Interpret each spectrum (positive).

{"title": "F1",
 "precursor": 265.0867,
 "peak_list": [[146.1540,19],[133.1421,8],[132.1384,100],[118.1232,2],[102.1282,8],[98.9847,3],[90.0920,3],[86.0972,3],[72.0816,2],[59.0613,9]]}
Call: Fragments with one fitting formula: 102.1282 C6H16N+. No formula scored well. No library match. Retention time: 13.0 min. CE 30.

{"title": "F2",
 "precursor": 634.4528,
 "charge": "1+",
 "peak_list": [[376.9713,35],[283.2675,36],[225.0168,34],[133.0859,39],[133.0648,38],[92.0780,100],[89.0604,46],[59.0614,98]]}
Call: Tentative composition C33H64NO10+. This scan alone may not settle the call. Much of the strong signal is not assigned to this ion. Retention time: 13.1 min. CE 30.

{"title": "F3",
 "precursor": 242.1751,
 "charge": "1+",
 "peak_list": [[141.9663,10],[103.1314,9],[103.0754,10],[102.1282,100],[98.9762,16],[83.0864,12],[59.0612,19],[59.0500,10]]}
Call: Tentative composition C13H24NO3+. Estimated probability 0.66. Retention time: 13.1 min. CE 30.
Peak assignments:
m/z 59.0500 C3H7O+
m/z 83.0864 C6H11+
m/z 103.0754 C5H11O2+

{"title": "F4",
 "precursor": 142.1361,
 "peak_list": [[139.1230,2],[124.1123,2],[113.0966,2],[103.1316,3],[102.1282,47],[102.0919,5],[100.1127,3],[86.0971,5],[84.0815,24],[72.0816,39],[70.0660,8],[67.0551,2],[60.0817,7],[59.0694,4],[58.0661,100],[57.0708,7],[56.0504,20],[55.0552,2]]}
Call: Fragments with one fitting formula: 86.0971 C5H12N+, 84.0815 C5H10N+. No formula scored well. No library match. The spectrum may be mixed. Retention time: 13.1 min. CE 30.

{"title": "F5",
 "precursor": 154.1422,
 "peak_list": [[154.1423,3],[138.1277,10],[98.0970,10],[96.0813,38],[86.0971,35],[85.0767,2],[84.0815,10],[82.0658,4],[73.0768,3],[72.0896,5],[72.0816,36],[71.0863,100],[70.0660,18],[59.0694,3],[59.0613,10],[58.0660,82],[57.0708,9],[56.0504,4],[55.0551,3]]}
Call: Composition C9H17N2+; not identified further. What was isolated is the M+1 isotope of that ion. Estimated probability 0.97. Retention time: 13.1 min. CE 30.

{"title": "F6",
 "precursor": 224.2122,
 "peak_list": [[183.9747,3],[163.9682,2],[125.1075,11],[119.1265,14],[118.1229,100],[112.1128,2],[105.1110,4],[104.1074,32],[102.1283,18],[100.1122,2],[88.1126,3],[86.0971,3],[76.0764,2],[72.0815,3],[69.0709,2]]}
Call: Composition C13H26N3+; not identified further. Another ion of the same compound would help confirm this. Much of the strong signal is not assigned to this ion. Retention time: 13.0 min. CE 30.

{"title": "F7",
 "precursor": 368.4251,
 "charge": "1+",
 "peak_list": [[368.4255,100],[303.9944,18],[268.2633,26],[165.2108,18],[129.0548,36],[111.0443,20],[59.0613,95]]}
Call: Fragments with one fitting formula: 129.0548 C6H9O3+, 111.0443 C6H7O2+. No formula scored well. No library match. The spectrum may be mixed. Retention time: 13.0 min. CE 30.

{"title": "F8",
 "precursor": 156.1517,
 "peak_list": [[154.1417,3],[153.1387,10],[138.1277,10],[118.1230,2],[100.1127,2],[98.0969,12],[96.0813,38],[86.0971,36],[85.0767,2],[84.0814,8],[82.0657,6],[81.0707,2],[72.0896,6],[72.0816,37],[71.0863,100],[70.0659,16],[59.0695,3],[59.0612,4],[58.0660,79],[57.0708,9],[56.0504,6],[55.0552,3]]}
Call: Fragments with one fitting formula: 98.0969 C6H12N+, 96.0813 C6H10N+, 86.0971 C5H12N+, 84.0814 C5H10N+, 82.0657 C5H8N+, 72.0816 C4H10N+. No formula scored well. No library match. The spectrum may be mixed. Retention time: 13.1 min. CE 30.

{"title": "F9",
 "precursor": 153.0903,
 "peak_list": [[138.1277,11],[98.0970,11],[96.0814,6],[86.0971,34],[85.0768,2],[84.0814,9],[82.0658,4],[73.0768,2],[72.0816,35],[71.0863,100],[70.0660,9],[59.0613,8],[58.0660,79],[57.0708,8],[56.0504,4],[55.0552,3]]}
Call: Fragments with one fitting formula: 96.0814 C6H10N+, 84.0814 C5H10N+, 72.0816 C4H10N+. No formula scored well. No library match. The spectrum may be mixed. Retention time: 13.1 min. CE 30.

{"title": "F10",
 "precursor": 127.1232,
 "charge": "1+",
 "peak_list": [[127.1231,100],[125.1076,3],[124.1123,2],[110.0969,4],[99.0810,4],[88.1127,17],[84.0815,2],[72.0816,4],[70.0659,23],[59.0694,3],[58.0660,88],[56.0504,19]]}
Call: Ion C7H15N2+, likely [M+H]+ of C7H14N2; structure open. Estimated probability 0.71. Retention time: 13.1 min. CE 30.
Peak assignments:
m/z 56.0504 C3H6N+ (loss of C4H9N)
m/z 58.0660 C3H8N+ (loss of C4H7N)
m/z 70.0659 C4H8N+ (loss of C3H7N)
m/z 72.0816 C4H10N+ (loss of C3H5N)
m/z 88.1127 C5H14N+ (loss of C2HN)
m/z 110.0969 C7H12N+ (loss of NH3)
m/z 127.1231 precursor

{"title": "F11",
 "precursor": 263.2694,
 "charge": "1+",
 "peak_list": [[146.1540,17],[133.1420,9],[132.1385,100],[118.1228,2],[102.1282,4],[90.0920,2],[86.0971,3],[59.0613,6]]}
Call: Ion C14H35N2O2+, likely [2M+H]+ of C7H17NO; structure open. Likely class: Organonitrogen compounds. Another ion of the same compound would help confirm this. Estimated probability 0.71. Retention time: 13.1 min. CE 30.
Peak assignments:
m/z 59.0613 C2H7N2+
m/z 102.1282 C6H16N+
m/z 132.1385 C7H18NO+
m/z 146.1540 C8H20NO+

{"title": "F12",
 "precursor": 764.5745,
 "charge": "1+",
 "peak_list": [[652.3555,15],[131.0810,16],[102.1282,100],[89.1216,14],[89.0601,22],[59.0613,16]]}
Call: Fragments with one fitting formula: 102.1282 C6H16N+, 89.0601 C4H9O2+. No formula scored well. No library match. Retention time: 13.1 min. CE 30.

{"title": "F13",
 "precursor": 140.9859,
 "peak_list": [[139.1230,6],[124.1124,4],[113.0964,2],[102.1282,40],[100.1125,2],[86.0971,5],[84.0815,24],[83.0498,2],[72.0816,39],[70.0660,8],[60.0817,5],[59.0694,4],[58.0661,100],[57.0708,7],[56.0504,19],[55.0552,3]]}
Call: No formula scored well. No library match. The spectrum may be mixed. Retention time: 13.1 min. CE 30.

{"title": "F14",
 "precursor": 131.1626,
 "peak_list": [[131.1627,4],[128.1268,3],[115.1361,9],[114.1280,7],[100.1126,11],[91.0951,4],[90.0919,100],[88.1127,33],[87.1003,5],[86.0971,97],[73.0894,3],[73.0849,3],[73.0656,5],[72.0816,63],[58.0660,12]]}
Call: Composition C8H20N+; not identified further. What was isolated is the M+1 isotope of that ion. Estimated probability 0.91. Retention time: 13.1 min. CE 30.

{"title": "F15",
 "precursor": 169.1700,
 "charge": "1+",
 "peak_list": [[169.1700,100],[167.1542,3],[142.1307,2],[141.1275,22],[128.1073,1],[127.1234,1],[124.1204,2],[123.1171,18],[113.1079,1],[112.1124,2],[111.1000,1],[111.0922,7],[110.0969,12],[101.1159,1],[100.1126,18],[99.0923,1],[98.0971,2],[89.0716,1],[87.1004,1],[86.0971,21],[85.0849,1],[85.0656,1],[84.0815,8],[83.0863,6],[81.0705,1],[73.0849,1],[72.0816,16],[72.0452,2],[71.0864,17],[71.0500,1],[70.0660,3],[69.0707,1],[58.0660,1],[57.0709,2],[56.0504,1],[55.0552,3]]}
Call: Tentative composition C10H21N2+. Estimated probability 0.56. Retention time: 13.1 min. CE 30.
Peak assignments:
m/z 55.0552 C4H7+
m/z 56.0504 C3H6N+
m/z 57.0709 C4H9+
m/z 58.0660 C3H8N+
m/z 69.0707 C5H9+
m/z 70.0660 C4H8N+ (loss of C6H13N)
m/z 71.0864 C5H11+ (loss of C5H10N2)
m/z 72.0816 C4H10N+ (loss of C6H11N)
m/z 81.0705 C6H9+ (loss of C4H12N2)
m/z 83.0863 C6H11+ (loss of C4H10N2)
m/z 84.0815 C5H10N+ (loss of C5H11N)
m/z 86.0971 C5H12N+ (loss of C5H9N)
m/z 98.0971 C6H12N+ (loss of C4H9N)
m/z 99.0923 C5H11N2+ (loss of C5H10)
m/z 100.1126 C6H14N+ (loss of C4H7N)
m/z 110.0969 C7H12N+ (loss of C3H9N)
m/z 111.0922 C6H11N2+ (loss of C4H10)
m/z 112.1124 C7H14N+ (loss of C3H7N)
m/z 113.1079 C6H13N2+ (loss of C4H8)
m/z 123.1171 C9H15+ (loss of CH6N2)
m/z 127.1234 C7H15N2+ (loss of C3H6)
m/z 169.1700 precursor

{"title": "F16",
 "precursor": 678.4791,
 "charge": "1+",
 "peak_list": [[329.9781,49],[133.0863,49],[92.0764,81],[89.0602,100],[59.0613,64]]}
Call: Ion C35H68NO11+, likely [M+NH4]+ of C35H64O11; structure open. Much of the strong signal is not assigned to this ion. Retention time: 13.1 min. CE 30.

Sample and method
Species: Homo sapiens
Mass spectrometer: Thermo Q Exactive Orbitrap
Genotype: IFITM3 overexpression
Material: cultured cells
Strain: K562
Sample: chromatography: Reversed phase; ACQUITY UPLC HSS T3 (150 x 2.1mm,1.8um); group: K562 Oe-IFITM3
Study: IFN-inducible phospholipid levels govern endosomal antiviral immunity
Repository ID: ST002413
